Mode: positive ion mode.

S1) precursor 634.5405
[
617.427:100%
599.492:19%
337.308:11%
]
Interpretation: Tentative composition C37H73NNaO5+. This ion alone may not settle the call. Much of the strong signal is not assigned to this ion. Retention time: 31.8 min.

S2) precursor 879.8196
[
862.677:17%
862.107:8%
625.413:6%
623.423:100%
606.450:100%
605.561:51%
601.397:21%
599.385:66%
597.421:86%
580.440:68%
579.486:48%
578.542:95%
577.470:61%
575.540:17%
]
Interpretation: Tentative composition C55H108NO6+. The selected precursor is its M+1 isotope peak. Retention time: 27.8 min.

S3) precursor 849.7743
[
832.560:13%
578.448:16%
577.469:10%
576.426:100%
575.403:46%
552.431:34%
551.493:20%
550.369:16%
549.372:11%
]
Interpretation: Tentative composition C53H102NO6+. The selected precursor is its M+1 isotope peak. Retention time: 33.5 min.

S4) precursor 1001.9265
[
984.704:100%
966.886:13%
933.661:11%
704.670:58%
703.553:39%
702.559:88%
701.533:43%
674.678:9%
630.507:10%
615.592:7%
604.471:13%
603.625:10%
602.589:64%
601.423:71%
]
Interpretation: Tentative composition C63H121N2O6+. This ion alone may not settle the call. Much of the strong signal is not assigned to this ion. Retention time: 30.7 min.

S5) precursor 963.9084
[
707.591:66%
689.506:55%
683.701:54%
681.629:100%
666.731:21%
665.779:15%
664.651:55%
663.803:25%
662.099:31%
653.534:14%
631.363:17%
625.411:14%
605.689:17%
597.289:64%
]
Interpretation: Tentative composition C61H120NO6+. The selected precursor is its M+1 isotope peak. Retention time: 30.2 min.

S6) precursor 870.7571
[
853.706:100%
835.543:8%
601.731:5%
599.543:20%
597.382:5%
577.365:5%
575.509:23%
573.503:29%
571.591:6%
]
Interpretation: Tentative composition C55H100NO6+. Much of the strong signal is not assigned to this ion. Retention time: 32.8 min.

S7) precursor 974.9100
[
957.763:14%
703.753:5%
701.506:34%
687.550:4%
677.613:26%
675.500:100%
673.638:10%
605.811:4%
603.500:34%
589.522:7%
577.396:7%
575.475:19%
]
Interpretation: Tentative composition C62H120NO6+. Much of the strong signal is not assigned to this ion. Retention time: 30.9 min.

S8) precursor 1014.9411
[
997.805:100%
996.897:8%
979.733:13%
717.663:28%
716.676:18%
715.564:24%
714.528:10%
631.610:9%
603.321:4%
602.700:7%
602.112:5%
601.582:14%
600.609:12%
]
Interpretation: Tentative composition C65H124NO6+. Much of the strong signal is not assigned to this ion. Retention time: 30.1 min.

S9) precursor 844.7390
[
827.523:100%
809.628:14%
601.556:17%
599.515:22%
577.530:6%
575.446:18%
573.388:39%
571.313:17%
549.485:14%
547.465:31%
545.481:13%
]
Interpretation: The ion is C53H98NO6+. Much of the strong signal is not assigned to this ion. Retention time: 32.1 min.

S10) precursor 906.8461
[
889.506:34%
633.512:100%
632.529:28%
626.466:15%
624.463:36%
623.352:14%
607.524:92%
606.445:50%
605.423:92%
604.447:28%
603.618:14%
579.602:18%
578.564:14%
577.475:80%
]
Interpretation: Tentative composition C57H112NO6+. A better scan would help confirm this. Much of the strong signal is not assigned to this ion. Retention time: 29.3 min.

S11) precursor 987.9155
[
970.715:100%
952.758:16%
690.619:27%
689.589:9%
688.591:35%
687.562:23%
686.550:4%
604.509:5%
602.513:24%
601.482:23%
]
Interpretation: Tentative composition C63H120NO6+. The selected precursor is its M+1 isotope peak. Retention time: 30.4 min.

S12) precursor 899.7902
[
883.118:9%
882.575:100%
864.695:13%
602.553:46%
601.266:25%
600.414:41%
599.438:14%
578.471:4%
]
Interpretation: Tentative composition C57H104NO6+. The selected precursor is its M+1 isotope peak. Retention time: 31.6 min.

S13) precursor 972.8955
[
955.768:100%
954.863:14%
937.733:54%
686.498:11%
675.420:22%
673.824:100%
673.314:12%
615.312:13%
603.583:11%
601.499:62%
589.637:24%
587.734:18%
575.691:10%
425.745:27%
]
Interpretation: Tentative composition C62H118NO6+. Much of the strong signal is not assigned to this ion. Retention time: 29.3 min.

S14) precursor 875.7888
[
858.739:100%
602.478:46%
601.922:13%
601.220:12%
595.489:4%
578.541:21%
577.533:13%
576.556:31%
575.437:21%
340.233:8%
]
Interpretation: Tentative composition C55H104NO6+. The selected precursor is its M+1 isotope peak. Retention time: 26.6 min.

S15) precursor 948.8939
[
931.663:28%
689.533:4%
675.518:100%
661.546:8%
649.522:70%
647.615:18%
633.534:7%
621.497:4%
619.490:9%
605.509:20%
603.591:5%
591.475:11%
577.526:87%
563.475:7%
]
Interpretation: Tentative composition C60H118NO6+. Much of the strong signal is not assigned to this ion. Retention time: 30.8 min.

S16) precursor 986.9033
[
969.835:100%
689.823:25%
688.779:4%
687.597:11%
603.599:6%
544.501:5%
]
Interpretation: Tentative composition C63H120NO6+. A better scan would help confirm this. Much of the strong signal is not assigned to this ion. Retention time: 28.5 min.

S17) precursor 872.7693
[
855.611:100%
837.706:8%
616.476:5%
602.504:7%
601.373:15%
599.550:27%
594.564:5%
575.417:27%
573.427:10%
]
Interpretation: Tentative composition C55H102NO6+. A better scan would help confirm this. Much of the strong signal is not assigned to this ion. Retention time: 30.6 min.

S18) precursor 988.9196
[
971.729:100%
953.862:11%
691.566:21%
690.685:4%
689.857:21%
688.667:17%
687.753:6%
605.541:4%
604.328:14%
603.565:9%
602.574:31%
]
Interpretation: Tentative composition C63H120NO6+. The selected precursor is its M+2 isotope peak. Retention time: 29.4 min.

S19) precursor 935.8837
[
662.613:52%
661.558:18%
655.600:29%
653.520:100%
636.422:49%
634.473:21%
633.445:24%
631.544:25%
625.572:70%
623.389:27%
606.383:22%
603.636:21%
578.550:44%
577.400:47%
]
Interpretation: Tentative composition C59H116NO6+. The selected precursor is its M+1 isotope peak. Retention time: 29.5 min.

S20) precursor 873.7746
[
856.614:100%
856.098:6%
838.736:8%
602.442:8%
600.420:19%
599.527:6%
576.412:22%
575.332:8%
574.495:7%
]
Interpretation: Tentative composition C55H102NO6+. The selected precursor is its M+1 isotope peak. Retention time: 33.2 min.

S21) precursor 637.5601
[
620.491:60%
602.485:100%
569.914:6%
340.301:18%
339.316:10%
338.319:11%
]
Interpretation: Tentative composition C39H74NO5+. The selected precursor is its M+1 isotope peak. Retention time: 33.1 min.

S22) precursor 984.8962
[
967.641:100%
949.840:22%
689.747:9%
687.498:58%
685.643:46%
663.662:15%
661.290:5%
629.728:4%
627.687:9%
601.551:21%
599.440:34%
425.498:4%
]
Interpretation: Tentative composition C63H118NO6+. Much of the strong signal is not assigned to this ion. Retention time: 29.0 min.

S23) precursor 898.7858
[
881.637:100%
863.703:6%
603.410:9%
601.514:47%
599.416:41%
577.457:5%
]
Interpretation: Tentative composition C57H104NO6+. Much of the strong signal is not assigned to this ion. Retention time: 31.2 min.

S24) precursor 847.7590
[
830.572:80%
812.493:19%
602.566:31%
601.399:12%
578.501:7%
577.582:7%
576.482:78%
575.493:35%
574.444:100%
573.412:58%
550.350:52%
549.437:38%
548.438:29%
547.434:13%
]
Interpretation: Tentative composition C53H100NO6+. The selected precursor is its M+1 isotope peak. Retention time: 32.6 min.

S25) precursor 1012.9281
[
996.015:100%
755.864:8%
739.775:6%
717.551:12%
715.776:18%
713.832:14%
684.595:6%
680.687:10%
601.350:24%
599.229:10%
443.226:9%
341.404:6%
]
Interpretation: Tentative composition C65H122NO6+. Much of the strong signal is not assigned to this ion. Retention time: 29.9 min.

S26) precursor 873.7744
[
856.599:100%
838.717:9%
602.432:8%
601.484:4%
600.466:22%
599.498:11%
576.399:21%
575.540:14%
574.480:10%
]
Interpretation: Tentative composition C55H102NO6+. The selected precursor is its M+1 isotope peak. Retention time: 31.0 min.

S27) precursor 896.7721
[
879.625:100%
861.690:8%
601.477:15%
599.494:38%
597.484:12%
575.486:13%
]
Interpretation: The ion is C57H102NO6+. A better scan would help confirm this. Much of the strong signal is not assigned to this ion. Retention time: 31.8 min.

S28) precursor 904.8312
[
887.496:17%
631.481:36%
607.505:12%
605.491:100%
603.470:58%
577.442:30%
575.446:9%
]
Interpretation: Tentative composition C57H110NO6+. A better scan would help confirm this. Much of the strong signal is not assigned to this ion. Retention time: 27.4 min.

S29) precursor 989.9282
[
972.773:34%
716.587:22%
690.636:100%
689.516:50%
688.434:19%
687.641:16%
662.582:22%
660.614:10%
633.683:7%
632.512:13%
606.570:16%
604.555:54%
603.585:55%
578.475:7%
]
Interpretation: Tentative composition C63H122NO6+. The selected precursor is its M+1 isotope peak. Retention time: 30.9 min.

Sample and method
Species: Mus musculus
MS platform: LTQ-FT Thermo Scientific
Material: hepatocyte lipid droplets
Genotype: wild type
Method: phospholipid positive mode LC-MS, FT-ICR
Treatment: fasted, normal chow diet
Title: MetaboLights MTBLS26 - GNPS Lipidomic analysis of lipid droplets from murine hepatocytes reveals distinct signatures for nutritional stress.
